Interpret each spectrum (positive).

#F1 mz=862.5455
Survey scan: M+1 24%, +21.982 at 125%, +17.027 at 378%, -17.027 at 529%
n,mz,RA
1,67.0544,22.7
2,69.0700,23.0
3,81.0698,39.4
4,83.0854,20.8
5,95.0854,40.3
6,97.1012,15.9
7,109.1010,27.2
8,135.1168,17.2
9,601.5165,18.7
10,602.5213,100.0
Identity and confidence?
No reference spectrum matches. Formula: undetermined. Low-mass fragments fit 135.1168 C10H15+, 109.1010 C8H13+, 97.1012 C7H13+, 95.0854 C7H11+, 83.0854 C6H11+, 81.0698 C6H9+, 69.0700 C5H9+, 67.0544 C5H7+. Observed at 896 s. CE 27.5.

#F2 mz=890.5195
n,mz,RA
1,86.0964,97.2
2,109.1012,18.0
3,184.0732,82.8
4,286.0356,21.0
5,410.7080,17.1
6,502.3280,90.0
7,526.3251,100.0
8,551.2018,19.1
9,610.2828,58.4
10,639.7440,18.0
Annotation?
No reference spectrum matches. Formula: undetermined. Low-mass fragments fit 109.1012 C8H13+, 86.0964 C5H12N+. Observed at 897 s. CE 27.5.

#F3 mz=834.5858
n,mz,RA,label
1,67.0544,6.3,C5H7+
2,81.0698,11.4,C6H9+
3,83.0854,6.2,C6H11+
4,86.0962,7.6,C5H12N+
5,95.0854,12.0,C7H11+
6,184.0730,100.0,
7,185.0767,19.7,
8,186.0773,8.1,
9,575.5028,22.4,C37H67O4+
10,649.5178,13.5,
Best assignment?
Probably PC 36:2;O3, C44H84NO11P, as [M+H]+. This scan alone may not settle the call. (p = 0.71) The spectrum may be mixed. Observed at 897 s. CE 27.5.

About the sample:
MS platform: Thermo Q Exactive Orbitrap
Method: positive mode
Run type: pooled QC
Sample metadata: genotype: CHCHD10 S55L Het; sample source: Heart; chromatography: Reversed phase; Imtakt Cadenza CD-C18 (150 x 2.1mm, 3um); treatment: Control Diet
Project: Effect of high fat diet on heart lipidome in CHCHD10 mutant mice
